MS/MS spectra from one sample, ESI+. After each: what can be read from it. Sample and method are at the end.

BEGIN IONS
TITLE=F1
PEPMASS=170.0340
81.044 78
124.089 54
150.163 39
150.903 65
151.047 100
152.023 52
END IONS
Ion formula C4H9KN3O2+; adduct and structure open. This ion alone may not settle the call. RT = 18 s

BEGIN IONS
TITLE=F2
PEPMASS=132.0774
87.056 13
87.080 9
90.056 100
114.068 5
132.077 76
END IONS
Likely Creatine, CN(CC(=O)O)C(=N)N (C4H9N3O2, [M+H]+). Likely class: Carboxylic acids and derivatives. Confidence 0.86. RT = 17 s.
Peaks:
  132.077: precursor
  114.068: C4H8N3O+
  90.056: C3H8NO2+
  87.056: C3H7N2O+
Structure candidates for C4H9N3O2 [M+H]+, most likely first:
  0.86 Creatine, CN(CC(=O)O)C(=N)N
  0.14 not listed

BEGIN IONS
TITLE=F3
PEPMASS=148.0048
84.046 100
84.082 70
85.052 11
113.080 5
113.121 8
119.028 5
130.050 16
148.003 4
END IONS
Likely Homocysteic acid, NC(CCS(=O)(=O)O)C(=O)O (C4H9NO5S, [M+H-2H2O]+). Confidence 0.87. RT = 19 s.
Peaks:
  84.046: C4H6NO+
Structure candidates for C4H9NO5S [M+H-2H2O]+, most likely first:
  0.87 Homocysteic acid, NC(CCS(=O)(=O)O)C(=O)O
  0.13 not listed

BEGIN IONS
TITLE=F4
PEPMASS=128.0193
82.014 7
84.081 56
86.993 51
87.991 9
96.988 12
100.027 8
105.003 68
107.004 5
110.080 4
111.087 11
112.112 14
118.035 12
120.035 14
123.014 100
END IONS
Reads as magnesium adduct ion (MgC3H6NO3+). A better scan would help confirm this. Confidence 0.53. RT = 15 s

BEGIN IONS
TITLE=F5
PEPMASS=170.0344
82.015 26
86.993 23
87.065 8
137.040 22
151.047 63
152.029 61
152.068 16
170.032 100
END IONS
Ion formula probably C4H9KN3O2+. This ion alone may not settle the call. RT = 18 s

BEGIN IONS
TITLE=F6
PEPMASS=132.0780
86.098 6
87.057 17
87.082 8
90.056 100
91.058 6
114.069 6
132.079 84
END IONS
[M+H]+ of C4H9N3O2; best candidate, uncertain: Creatine, CN(CC(=O)O)C(=N)N. A better scan would help confirm this. Confidence 0.69. RT = 19 s.
Peaks:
  132.079: precursor
  114.069: C4H8N3O+
  90.056: C3H8NO2+
  87.057: C3H7N2O+
Structure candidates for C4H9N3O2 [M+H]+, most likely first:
  0.69 Creatine, CN(CC(=O)O)C(=N)N
  0.31 not listed

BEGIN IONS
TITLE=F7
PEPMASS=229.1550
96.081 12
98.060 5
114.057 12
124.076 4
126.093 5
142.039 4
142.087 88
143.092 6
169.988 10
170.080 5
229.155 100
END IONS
[M]+ of C11H21N2O3; best candidate, uncertain: Tmap, CC(C(=O)N1CCCC1C(=O)[O-])[N+](C)(C)C. Confidence 0.68. RT = 19 s.
Peaks:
  229.155: precursor
  142.087: C7H12NO2+
  126.093: C7H12NO+
  124.076: C7H10NO+
  114.057: C5H8NO2+
  98.060: C5H8NO+
  96.081: C6H10N+
Structure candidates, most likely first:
  0.68 Tmap, CC(C(=O)N1CCCC1C(=O)[O-])[N+](C)(C)C as [M]+
  0.03 C[N+](C)(C)CCC(=O)N1CCCC1C(=O)O as [M]+ (in silico)
  0.29 not listed

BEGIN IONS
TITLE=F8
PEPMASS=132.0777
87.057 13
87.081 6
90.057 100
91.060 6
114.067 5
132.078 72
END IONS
Likely Creatine, CN(CC(=O)O)C(=N)N (C4H9N3O2, [M+H]+). Likely class: Carboxylic acids and derivatives. A better scan would help confirm this. Confidence 0.72. RT = 18 s.
Peaks:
  132.078: precursor
  114.067: C4H8N3O+
  90.057: C3H8NO2+
  87.057: C3H7N2O+
Structure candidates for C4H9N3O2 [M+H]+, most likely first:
  0.72 Creatine, CN(CC(=O)O)C(=N)N
  0.28 not listed

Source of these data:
Organism or sample type: Mus musculus
Instrument: maXis
Sample: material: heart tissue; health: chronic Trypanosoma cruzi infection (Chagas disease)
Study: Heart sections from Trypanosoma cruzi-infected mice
